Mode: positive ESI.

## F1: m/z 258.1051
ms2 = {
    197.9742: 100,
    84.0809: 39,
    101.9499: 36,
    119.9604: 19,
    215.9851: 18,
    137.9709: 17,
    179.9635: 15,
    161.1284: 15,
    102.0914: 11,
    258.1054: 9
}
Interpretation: Fragments with one fitting formula: 161.1284 C7H17N2O2+, 102.0914 C5H12NO+. No formula scored well. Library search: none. RT 27 s.

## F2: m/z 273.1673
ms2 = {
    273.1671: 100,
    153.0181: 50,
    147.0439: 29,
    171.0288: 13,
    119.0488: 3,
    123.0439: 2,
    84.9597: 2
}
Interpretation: No formula scored well. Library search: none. RT 64 s.

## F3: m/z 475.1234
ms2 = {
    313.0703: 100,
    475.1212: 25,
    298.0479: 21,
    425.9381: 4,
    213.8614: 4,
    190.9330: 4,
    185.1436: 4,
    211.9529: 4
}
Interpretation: Best ion formula, uncertain: C23H23O11+. RT 73 s.
Possible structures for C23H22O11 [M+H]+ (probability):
COc1c2c(cc3occ(-c4ccc(OC5OC(CO)C(O)C(O)C5O)cc4)c(=O)c13)OCO2: 0.11
Betavulgarin glucoside, COc1c2c(cc3occ(-c4ccccc4OC4OC(CO)C(O)C(O)C4O)c(=O)c13)OCO2: 0.03
not listed: 0.86
Peak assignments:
475.1212: C23H23O11+ (precursor)
313.0703: C17H13O6+
298.0479: C16H10O6+•

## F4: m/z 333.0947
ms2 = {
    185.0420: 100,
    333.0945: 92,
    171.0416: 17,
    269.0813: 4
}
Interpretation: Tentatively 1-O-trans-cinnamoyl-beta-D-glucopyranose, O=C(C=Cc1ccccc1)OC1OC(CO)C(O)C(O)C1O or a related isomer (C15H18O7, [M+Na]+). RT 85 s.
Possible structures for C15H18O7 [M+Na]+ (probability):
1-O-trans-cinnamoyl-beta-D-glucopyranose, O=C(C=Cc1ccccc1)OC1OC(CO)C(O)C(O)C1O: 0.57
not listed: 0.43
Peak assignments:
333.0945: C15H18NaO7+ (precursor)
185.0420: C6H10NaO5+
171.0416: C9H8NaO2+

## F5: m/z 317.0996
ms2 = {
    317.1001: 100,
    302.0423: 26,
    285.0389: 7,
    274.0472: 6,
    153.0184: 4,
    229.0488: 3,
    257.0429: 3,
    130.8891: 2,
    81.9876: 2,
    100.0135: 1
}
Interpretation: Best ion formula, uncertain: C15H18NaO6+. This ion alone may not settle the call. RT 88 s.

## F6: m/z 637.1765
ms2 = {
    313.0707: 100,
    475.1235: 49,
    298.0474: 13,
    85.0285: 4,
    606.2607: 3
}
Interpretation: Tentatively Germanasim E, COc1c2c(cc3occ(-c4ccc(OC5OC(COC6OC(CO)C(O)C(O)C6O)C(O)C(O)C5O)cc4)c(=O)c13)OCO2 or a related isomer (C29H32O16, [M+H]+). Class: Isoflavonoids. RT 101 s.
Possible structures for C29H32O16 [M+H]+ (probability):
Germanasim E, COc1c2c(cc3occ(-c4ccc(OC5OC(COC6OC(CO)C(O)C(O)C6O)C(O)C(O)C5O)cc4)c(=O)c13)OCO2: 0.53
not listed: 0.47
Peak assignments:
475.1235: C23H23O11+
313.0707: C17H13O6+
298.0474: C16H10O6+•
85.0285: C4H5O2+

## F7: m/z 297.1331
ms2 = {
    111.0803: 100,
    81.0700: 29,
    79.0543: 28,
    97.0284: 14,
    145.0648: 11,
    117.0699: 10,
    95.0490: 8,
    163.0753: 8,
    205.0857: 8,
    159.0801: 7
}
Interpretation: Best ion formula, uncertain: C15H21O6+. RT 153 s.
Peak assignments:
205.0857: C12H13O3+ (C3H8O3 lost)
163.0753: C10H11O2+
159.0801: C11H11O+
145.0648: C10H9O+
117.0699: C9H9+
111.0803: C7H11O+
97.0284: C5H5O2+
95.0490: C6H7O+
81.0700: C6H9+
79.0543: C6H7+

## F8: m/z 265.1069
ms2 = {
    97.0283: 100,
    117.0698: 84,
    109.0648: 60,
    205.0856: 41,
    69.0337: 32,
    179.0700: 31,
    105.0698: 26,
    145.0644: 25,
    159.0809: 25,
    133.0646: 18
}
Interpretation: Best ion formula, uncertain: C14H17O5+. RT 153 s.
Peak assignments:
205.0856: C12H13O3+ (C2H4O2 lost)
179.0700: C10H11O3+ (C4H6O2 lost)
159.0809: C11H11O+
145.0644: C10H9O+
133.0646: C9H9O+
117.0698: C9H9+
109.0648: C7H9O+
105.0698: C8H9+
97.0283: C5H5O2+
69.0337: C4H5O+

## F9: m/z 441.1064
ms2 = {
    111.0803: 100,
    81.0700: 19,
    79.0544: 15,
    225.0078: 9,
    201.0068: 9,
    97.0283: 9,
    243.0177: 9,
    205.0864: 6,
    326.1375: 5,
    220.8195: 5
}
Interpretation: Fragments with one fitting formula: 111.0803 C7H11O+, 97.0283 C5H5O2+, 81.0700 C6H9+, 79.0544 C6H7+. No formula scored well. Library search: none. RT 157 s.

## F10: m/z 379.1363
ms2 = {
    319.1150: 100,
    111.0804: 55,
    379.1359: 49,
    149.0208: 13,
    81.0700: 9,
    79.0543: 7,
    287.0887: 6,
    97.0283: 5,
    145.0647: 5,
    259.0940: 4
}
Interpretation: [M+Na]+ of C17H24O8, probably COC(C=CC(OC(C)=O)C(C)OC(C)=O)C(O)C1CC=CC(=O)O1. Class: Carboxylic acids and derivatives. RT 163 s.
Possible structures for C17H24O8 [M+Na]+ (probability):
COC(C=CC(OC(C)=O)C(C)OC(C)=O)C(O)C1CC=CC(=O)O1: 0.84
not listed: 0.16
Peak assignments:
379.1359: C17H24NaO8+ (precursor)
319.1150: C15H20NaO6+ (C2H4O2 lost)
287.0887: C14H16NaO5+ (C3H8O3 lost)
259.0940: C13H16NaO4+
149.0208: C6H6NaO3+
145.0647: C10H9O+
111.0804: C7H11O+
97.0283: C5H5O2+ (piece *C1CC=CC(=O)O1)
81.0700: C6H9+
79.0543: C6H7+

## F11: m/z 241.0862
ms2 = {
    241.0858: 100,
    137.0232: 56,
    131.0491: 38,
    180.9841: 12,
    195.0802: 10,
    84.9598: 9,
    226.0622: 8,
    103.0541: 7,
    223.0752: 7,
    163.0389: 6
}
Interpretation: Tentatively 7-Hydroxyflavanone, O=C1CC(c2ccccc2)Oc2cc(O)ccc21 or a related isomer (C15H12O3, [M+H]+). Class: Flavonoids. RT 176 s.
Possible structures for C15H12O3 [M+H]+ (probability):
7-Hydroxyflavanone, O=C1CC(c2ccccc2)Oc2cc(O)ccc21: 0.14
6-Hydroxyflavanone, O=C1CC(c2ccccc2)Oc2ccc(O)cc21: 0.12
2',4'-Dihydroxychalcone, O=C(C=Cc1ccccc1)c1ccc(O)cc1O: 0.08
not listed: 0.66
Peak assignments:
241.0858: C15H13O3+ (precursor)
226.0622: C14H10O3+•
223.0752: C15H11O2+ (H2O lost)
195.0802: C14H11O+ (CH2O2 lost)
163.0389: C9H7O3+ (C6H6 lost)
137.0232: C7H5O3+
131.0491: C9H7O+
103.0541: C8H7+

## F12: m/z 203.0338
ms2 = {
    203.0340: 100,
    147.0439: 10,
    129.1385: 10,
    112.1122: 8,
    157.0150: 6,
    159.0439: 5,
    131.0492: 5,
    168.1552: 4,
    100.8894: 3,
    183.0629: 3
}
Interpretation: Best ion formula, uncertain: C11H7O4+. The call may need more than this one scan. RT 192 s.

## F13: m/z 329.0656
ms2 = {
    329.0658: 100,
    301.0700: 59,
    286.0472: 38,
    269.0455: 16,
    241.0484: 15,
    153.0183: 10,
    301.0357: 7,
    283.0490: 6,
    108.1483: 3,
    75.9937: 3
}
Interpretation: Ion C17H13O7+, likely [M+H]+ of C17H12O7; structure open. RT 298 s.
Peak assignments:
329.0658: C17H13O7+ (precursor)
301.0700: C16H13O6+ (CO lost)
286.0472: C15H10O6+•
153.0183: C7H5O4+

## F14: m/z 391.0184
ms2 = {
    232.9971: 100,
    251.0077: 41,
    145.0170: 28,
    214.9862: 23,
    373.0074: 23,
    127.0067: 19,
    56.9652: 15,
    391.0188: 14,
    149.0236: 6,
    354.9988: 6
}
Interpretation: Precursor loses H2O to 373.0074, C6H8O6 to 214.9862. No formula scored well. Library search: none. RT 299 s.

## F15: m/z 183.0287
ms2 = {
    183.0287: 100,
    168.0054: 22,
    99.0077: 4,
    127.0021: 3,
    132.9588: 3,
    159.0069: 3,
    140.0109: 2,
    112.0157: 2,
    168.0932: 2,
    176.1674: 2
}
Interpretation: Best ion formula, uncertain: C8H7O5+. RT 334 s.
Peak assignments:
183.0287: C8H7O5+ (precursor)
168.0054: C7H4O5+•
140.0109: C6H4O4+•
127.0021: C5H3O4+ (C3H4O lost)
112.0157: C5H4O3+•
99.0077: C4H3O3+ (C4H4O2 lost)

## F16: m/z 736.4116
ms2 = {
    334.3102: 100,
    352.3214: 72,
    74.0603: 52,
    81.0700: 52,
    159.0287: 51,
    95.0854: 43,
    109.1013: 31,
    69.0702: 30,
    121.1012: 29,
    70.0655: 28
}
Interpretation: Best ion formula, uncertain: C35H62NO15+. RT 339 s.
Peak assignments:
352.3214: C22H42NO2+
334.3102: C22H40NO+
159.0287: C6H7O5+
121.1012: C9H13+
109.1013: C8H13+
95.0854: C7H11+
81.0700: C6H9+
74.0603: C3H8NO+
70.0655: C4H8N+
69.0702: C5H9+

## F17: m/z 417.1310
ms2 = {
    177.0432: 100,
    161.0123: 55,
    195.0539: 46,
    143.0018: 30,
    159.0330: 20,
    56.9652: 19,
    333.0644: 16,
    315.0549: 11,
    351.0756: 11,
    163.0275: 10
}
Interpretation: Composition C20H26KO7+; not identified further. This ion alone may not settle the call. Some main peaks are unassigned, so the spectrum may be mixed. RT 352 s.

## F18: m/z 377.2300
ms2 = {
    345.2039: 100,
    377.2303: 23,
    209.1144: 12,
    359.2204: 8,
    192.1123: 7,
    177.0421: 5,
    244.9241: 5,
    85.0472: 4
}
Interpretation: Best ion formula, uncertain: C20H34NaO5+. RT 354 s.
Possible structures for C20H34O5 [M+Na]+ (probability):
CC=CCCCCCCCCCC1(OC)C=CC(CC(=O)OC)OO1: 0.22
not listed: 0.78
Peak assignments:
377.2303: C20H34NaO5+ (precursor)
345.2039: C19H30NaO4+ (CH4O lost)
209.1144: C10H18NaO3+

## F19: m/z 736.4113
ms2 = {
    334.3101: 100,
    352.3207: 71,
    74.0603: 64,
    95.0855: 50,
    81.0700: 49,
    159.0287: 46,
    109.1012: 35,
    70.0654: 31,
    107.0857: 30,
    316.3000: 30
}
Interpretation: Best ion formula, uncertain: C35H62NO15+. RT 370 s.
Peak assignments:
352.3207: C22H42NO2+
334.3101: C22H40NO+
316.3000: C22H38N+
159.0287: C6H7O5+
109.1012: C8H13+
107.0857: C8H11+
95.0855: C7H11+
81.0700: C6H9+
74.0603: C3H8NO+
70.0654: C4H8N+

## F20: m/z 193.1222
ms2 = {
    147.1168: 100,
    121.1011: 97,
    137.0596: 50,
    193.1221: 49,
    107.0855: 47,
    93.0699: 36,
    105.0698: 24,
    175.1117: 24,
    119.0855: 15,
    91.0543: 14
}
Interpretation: Best ion formula, uncertain: C12H17O2+. The call may need more than this one scan. RT 384 s.
Peak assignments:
193.1221: C12H17O2+ (precursor)
175.1117: C12H15O+ (H2O lost)
147.1168: C11H15+ (CH2O2 lost)
137.0596: C8H9O2+ (C4H8 lost)
121.1011: C9H13+ (C3H4O2 lost)
119.0855: C9H11+ (C3H6O2 lost)
107.0855: C8H11+ (C4H6O2 lost)
105.0698: C8H9+ (C4H8O2 lost)
93.0699: C7H9+
91.0543: C7H7+

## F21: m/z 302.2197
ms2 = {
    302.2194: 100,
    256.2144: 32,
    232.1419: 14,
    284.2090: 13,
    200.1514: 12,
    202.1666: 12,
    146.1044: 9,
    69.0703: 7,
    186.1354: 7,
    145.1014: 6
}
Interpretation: Precursor loses H2O to 284.2090, CH2O2 to 256.2144. Fragments with one fitting formula: 69.0703 C5H9+. No formula scored well. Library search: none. RT 387 s.

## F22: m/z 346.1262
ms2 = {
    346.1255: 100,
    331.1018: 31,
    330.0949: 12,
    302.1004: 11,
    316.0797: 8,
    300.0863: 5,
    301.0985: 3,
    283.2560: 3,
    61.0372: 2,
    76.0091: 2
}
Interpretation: Candidate ion formulas, none certain: C11H25NO9P+ (64% of fragment height); C16H21NNaO6+ (64% of fragment height). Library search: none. RT 430 s.

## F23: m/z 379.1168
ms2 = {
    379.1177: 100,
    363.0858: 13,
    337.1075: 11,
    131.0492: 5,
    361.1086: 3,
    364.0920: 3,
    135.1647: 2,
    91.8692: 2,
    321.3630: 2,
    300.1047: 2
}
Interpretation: Candidate ion formulas, none certain: C22H19O6+ (50% of fragment height). If C22H19O6+: assigned ions: 363.0858 C21H15O6+, 337.1075 C20H17O5+, 131.0492 C9H7O+. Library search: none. RT 448 s.

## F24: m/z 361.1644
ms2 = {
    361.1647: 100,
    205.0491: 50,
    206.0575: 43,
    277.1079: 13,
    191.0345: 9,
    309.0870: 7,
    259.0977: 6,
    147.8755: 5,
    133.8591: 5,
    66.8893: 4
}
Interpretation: Ion C20H25O6+, likely [M+H]+ of C20H24O6; structure open. RT 506 s.
Peak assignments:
361.1647: C20H25O6+ (precursor)
277.1079: C15H17O5+ (C5H8O lost)
206.0575: C11H10O4+•
205.0491: C11H9O4+
191.0345: C10H7O4+

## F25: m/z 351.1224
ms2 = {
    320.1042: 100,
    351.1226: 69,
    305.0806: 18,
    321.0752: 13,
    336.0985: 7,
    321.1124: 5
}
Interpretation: Best ion formula, uncertain: C21H19O5+. RT 511 s.
Peak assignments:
351.1226: C21H19O5+ (precursor)
321.1124: C20H17O4+ (CH2O lost)
321.0752: C19H13O5+ (C2H6 lost)
320.1042: C20H16O4+•
305.0806: C19H13O4+ (C2H6O lost)

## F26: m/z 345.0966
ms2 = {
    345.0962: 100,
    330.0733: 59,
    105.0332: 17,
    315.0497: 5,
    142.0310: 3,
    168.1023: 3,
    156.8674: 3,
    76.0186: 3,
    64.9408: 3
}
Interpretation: Tentatively Ayanin, COc1cc(O)c2c(=O)c(OC)c(-c3ccc(OC)c(O)c3)oc2c1 or a related isomer (C18H16O7, [M+H]+). Class: Flavonoids. RT 530 s.
Possible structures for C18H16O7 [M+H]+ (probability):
Ayanin, COc1cc(O)c2c(=O)c(OC)c(-c3ccc(OC)c(O)c3)oc2c1: 0.29
Cirsilineol, COc1cc(-c2cc(=O)c3c(O)c(OC)c(OC)cc3o2)ccc1O: 0.10
Eupatorin, COc1ccc(-c2cc(=O)c3c(O)c(OC)c(OC)cc3o2)cc1O: 0.08
Pachypodol, COc1cc(O)c2c(=O)c(OC)c(-c3ccc(O)c(OC)c3)oc2c1: 0.04
not listed: 0.49
Peak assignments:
345.0962: C18H17O7+ (precursor)
330.0733: C17H14O7+•
315.0497: C16H11O7+ (C2H6 lost)
105.0332: C7H5O+

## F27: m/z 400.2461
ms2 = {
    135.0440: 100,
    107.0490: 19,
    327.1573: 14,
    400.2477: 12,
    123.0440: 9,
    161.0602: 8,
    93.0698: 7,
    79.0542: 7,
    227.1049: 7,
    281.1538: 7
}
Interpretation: Best ion formula, uncertain: C22H35NNaO4+. This ion alone may not settle the call. RT 533 s.
Peak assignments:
400.2477: C22H35NNaO4+ (precursor)
327.1573: C18H24NaO4+ (C4H11N lost)
281.1538: C19H21O2+
227.1049: C13H16NaO2+
161.0602: C10H9O2+
135.0440: C8H7O2+
123.0440: C7H7O2+
107.0490: C7H7O+
93.0698: C7H9+
79.0542: C6H7+

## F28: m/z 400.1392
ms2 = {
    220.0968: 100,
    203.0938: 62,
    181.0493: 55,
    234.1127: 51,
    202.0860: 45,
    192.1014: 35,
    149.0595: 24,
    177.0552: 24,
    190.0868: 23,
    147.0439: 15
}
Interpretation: Best ion formula, uncertain: C21H22NO7+. RT 551 s.
Peak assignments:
234.1127: C13H16NO3+
220.0968: C12H14NO3+
203.0938: C12H13NO2+•
202.0860: C12H12NO2+
192.1014: C11H14NO2+
190.0868: C11H12NO2+
181.0493: C9H9O4+
177.0552: C10H9O3+
149.0595: C9H9O2+
147.0439: C9H7O2+

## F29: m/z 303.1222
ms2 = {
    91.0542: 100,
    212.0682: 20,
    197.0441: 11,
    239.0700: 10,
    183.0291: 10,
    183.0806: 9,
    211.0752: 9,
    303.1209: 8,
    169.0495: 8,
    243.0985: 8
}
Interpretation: Candidate ion formulas, none certain: C17H19O5+ (67% of fragment height). If right, neutral C17H18O5, [M+H]+. If C17H19O5+: assigned ions: 239.0700 C15H11O3+, 211.0752 C14H11O2+, 197.0441 C9H9O5+, 183.0806 C13H11O+, 183.0291 C8H7O5+, 169.0495 C8H9O4+, 91.0542 C7H7+. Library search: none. RT 562 s.

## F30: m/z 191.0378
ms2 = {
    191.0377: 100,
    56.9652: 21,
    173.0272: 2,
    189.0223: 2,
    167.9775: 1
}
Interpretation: Likely calcium adduct ion: CaC9H11O2+. RT 581 s.

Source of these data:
MS platform: Q Exactive
Preparation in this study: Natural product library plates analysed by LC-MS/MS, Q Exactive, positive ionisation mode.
Method: Q Exactive, positive mode
Material: natural product library plate
Dataset: NIH NPAC ACONN Natural Products - Q-Exactive - Positive
Keywords: Natural Products
Accession: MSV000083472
